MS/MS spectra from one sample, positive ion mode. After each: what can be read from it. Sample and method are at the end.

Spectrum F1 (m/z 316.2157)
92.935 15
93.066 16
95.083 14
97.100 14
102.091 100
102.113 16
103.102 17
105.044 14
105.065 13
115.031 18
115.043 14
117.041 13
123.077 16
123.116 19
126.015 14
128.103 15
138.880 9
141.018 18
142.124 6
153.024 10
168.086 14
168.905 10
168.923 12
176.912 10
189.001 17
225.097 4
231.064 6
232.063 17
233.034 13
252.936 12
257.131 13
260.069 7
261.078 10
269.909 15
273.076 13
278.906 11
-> Ion formula probably C16H30NO5+. A better scan would help confirm this. Some main peaks are unassigned, so the spectrum may be mixed. It comes off at 3.0 min.

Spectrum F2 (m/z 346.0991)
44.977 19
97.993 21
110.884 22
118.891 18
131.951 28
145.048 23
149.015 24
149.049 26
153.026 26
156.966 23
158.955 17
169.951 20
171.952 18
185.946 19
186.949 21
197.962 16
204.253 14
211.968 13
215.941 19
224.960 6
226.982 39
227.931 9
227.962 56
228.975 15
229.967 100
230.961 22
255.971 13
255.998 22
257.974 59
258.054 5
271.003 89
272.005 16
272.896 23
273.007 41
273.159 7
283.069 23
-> Ion formula probably C20H18ClNNaO+. Another ion of the same compound would help confirm this. Some main peaks are unassigned, so the spectrum may be mixed. It comes off at 3.1 min.

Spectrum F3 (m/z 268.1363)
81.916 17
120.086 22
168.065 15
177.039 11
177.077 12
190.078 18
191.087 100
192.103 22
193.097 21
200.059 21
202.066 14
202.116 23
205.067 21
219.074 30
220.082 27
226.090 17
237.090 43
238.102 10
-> Likely formula C17H17NO2 ([M+H]+, ion C17H18NO2+). A better scan would help confirm this. It comes off at 3.1 min.
Candidates for C17H17NO2 [M+H]+, with the chance of each: apomorphine, CN1CCc2cccc3c2C1Cc1ccc(O)c(O)c1-3 0.24 | not listed 0.76
Peak formulas, by exact mass: 237.090 C16H13O2+ loss of CH5N | 202.066 C15H8N+ loss of C2H10O2 | 192.103 C11H14NO2+ loss of C6H4 | 191.087 C15H11+ loss of C2H7NO2

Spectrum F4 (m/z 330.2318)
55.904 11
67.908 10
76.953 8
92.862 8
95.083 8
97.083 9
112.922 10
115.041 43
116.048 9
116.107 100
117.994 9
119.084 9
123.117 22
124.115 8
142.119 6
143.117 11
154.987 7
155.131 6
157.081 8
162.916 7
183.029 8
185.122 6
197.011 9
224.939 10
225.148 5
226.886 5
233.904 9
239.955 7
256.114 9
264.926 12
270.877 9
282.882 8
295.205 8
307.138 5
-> Likely formula C17H31NO5 ([M+H]+, ion C17H32NO5+). A better scan would help confirm this. It comes off at 3.1 min.
Peak formulas, by exact mass: 225.148 C13H21O3+ loss of C4H11NO2 | 123.117 C9H15+ | 119.084 C9H11+ | 116.107 C6H14NO+ | 116.048 C8H6N+

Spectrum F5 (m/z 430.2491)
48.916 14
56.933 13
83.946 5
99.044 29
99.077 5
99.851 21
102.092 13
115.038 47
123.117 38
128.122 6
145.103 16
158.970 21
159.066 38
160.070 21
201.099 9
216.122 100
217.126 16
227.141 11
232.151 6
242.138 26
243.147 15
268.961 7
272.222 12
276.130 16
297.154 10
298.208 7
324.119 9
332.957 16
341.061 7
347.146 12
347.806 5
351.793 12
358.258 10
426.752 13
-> [M+H]+ of C21H35NO8; best candidate, uncertain: COC(=O)CCC(=O)OCCN1C(C)(C)CC(OC(=O)CCC(=O)OC)CC1(C)C. A better scan would help confirm this. It comes off at 3.4 min.
Candidates for C21H35NO8 [M+H]+, with the chance of each: COC(=O)CCC(=O)OCCN1C(C)(C)CC(OC(=O)CCC(=O)OC)CC1(C)C 0.63 | not listed 0.37
Peak formulas, by exact mass: 358.258 C19H36NO5+ loss of C2O3 | 297.154 C12H25O8+ loss of C9H11N | 272.222 C15H30NO3+ loss of C6H6O5 | 242.138 C12H20NO4+ loss of C9H16O4 | 232.151 C11H22NO4+ loss of C10H14O4 | 227.141 C16H19O+ | 216.122 C10H18NO4+ | 159.066 C7H11O4+ | 145.103 C11H13+ | 123.117 C9H15+ | 115.038 C5H7O3+ | 102.092 C5H12NO+ | 99.044 C5H7O2+

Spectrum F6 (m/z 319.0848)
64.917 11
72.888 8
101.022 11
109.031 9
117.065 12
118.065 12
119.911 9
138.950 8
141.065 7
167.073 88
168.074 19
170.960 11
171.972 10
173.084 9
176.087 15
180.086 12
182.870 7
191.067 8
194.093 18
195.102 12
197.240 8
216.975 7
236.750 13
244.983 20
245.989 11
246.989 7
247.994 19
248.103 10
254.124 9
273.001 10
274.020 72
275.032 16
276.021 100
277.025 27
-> [M+H]+ of C16H19BrN2: Brompheniramine, CN(C)CCC(c1ccc(Br)cc1)c1ccccn1. Some main peaks are unassigned, so the spectrum may be mixed. It comes off at 3.5 min.

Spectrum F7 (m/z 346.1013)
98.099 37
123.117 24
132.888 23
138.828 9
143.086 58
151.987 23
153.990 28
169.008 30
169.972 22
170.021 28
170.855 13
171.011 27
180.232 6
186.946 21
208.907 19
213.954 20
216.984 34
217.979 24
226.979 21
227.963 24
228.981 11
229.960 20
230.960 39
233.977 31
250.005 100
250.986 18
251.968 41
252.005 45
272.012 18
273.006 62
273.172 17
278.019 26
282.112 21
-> [M+H]+ of C14H20ClN3O3S, probably clopamide, CC1CCCC(C)N1NC(=O)c1ccc(Cl)c(S(N)(=O)=O)c1. A better scan would help confirm this. It comes off at 3.6 min.
Candidates for C14H20ClN3O3S [M+H]+, with the chance of each: clopamide, CC1CCCC(C)N1NC(=O)c1ccc(Cl)c(S(N)(=O)=O)c1 0.85 | not listed 0.15
Peak formulas, by exact mass: 273.006 C10H10ClN2O3S+ loss of C4H11N | 272.012 C11H11ClNO3S+ loss of C3H10N2 | 250.005 C7H9ClN3O3S+ loss of C7H12 | 230.960 C7H4ClN2O3S+ loss of C7H17N | 228.981 C8H6ClN2O2S+ loss of C6H15NO | 217.979 C6H5ClN3O2S+ loss of C8H16O | 216.984 C7H6ClN2O2S+ loss of C7H15NO | 171.011 C7H7O3S+ loss of C7H14ClN3 | 143.086 C11H11+ | 123.117 C9H15+

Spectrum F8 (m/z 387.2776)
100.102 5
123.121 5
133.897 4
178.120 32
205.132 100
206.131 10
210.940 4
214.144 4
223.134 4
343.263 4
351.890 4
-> Ion formula probably C20H36N4NaO2+. A better scan would help confirm this. It comes off at 3.7 min.
Peak formulas, by exact mass: 178.120 C9H17NNaO+

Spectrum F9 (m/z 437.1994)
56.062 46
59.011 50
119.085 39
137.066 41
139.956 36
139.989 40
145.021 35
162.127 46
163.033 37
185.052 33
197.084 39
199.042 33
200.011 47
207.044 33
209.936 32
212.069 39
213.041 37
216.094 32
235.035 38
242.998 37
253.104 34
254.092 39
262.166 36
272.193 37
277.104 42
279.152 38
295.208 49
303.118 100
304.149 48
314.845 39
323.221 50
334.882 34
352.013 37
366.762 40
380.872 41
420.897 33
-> Ion formula probably C24H31ClN2NaO2+. Another ion of the same compound would help confirm this. It comes off at 5.2 min.
Peak formulas, by exact mass: 304.149 C18H23ClNO+ loss of C6H8NNaO | 295.208 C21H27O+ loss of C3H4ClN2NaO | 279.152 C17H24ClO+ loss of C7H7N2NaO | 277.104 C13H19ClN2NaO+ loss of C11H12O | 197.084 C10H14ClN2+ | 162.127 C11H16N+ | 139.989 C6H3ClNO+ | 119.085 C9H11+

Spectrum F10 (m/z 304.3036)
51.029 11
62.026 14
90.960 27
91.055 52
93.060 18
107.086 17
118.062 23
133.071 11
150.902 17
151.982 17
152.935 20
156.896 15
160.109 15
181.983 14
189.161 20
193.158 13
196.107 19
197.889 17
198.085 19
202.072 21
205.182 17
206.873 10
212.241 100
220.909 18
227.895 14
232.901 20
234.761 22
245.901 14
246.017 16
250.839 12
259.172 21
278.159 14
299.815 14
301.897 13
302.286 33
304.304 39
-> Ion formula probably C21H38N+. A better scan would help confirm this. Some main peaks are unassigned, so the spectrum may be mixed. It comes off at 5.4 min.

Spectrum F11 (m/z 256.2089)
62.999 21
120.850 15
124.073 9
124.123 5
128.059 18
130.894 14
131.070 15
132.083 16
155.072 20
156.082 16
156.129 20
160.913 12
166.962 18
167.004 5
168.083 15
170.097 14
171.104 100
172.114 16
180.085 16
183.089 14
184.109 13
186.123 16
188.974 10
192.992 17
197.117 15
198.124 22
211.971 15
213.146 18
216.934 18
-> Ion formula probably C18H26N+. A better scan would help confirm this. Some main peaks are unassigned, so the spectrum may be mixed. It comes off at 5.6 min.

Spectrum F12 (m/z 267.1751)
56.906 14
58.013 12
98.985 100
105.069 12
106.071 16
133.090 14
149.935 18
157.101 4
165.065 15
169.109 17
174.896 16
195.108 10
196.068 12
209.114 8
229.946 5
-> Ion formula probably C12H28O4P+. A better scan would help confirm this. Some main peaks are unassigned, so the spectrum may be mixed. It comes off at 5.7 min.

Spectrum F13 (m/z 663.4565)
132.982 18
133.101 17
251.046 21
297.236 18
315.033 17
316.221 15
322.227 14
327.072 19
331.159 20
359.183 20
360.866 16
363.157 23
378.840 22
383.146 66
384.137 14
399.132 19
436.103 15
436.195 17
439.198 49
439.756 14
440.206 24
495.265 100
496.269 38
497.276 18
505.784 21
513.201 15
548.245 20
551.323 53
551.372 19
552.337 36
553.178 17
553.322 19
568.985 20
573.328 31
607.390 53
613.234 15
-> Composition C42H64O4P+; not identified further. It comes off at 5.8 min.

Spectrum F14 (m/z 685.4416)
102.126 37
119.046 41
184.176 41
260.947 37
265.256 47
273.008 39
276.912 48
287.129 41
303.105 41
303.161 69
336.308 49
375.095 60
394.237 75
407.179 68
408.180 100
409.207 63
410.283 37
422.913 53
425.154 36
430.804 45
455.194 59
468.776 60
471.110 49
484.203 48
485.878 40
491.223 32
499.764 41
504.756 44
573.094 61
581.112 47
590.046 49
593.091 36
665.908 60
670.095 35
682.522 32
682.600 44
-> Ion formula probably C42H63NaO4P+. Another ion of the same compound would help confirm this. Some main peaks are unassigned, so the spectrum may be mixed. It comes off at 5.8 min.

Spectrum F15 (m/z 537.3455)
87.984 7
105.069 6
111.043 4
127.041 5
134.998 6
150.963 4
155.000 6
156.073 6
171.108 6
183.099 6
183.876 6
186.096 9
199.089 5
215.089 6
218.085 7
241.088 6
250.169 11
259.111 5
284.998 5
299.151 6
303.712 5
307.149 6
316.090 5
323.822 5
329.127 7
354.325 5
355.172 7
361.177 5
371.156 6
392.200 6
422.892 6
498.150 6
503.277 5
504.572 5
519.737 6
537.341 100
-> Ion formula probably C28H50NaO8+. A better scan would help confirm this. It comes off at 5.9 min.

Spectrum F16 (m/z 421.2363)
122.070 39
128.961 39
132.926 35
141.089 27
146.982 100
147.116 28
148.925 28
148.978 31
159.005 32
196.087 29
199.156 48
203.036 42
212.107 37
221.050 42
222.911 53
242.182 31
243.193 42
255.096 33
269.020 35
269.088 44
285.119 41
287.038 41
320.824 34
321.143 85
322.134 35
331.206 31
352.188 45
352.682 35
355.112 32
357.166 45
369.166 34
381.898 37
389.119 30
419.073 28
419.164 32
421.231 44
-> [M+Na]+ of C18H39O7P; best candidate, uncertain: Tri(butoxyethyl)phosphate, CCCCOCCOP(=O)(OCCOCCCC)OCCOCCCC. Some main peaks are unassigned, so the spectrum may be mixed. It comes off at 6.0 min.

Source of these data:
MS platform: maXis
Dose: 10 µM
Extract: methanol
Run type: standard
Study: NIH Pharmacologically Active Library
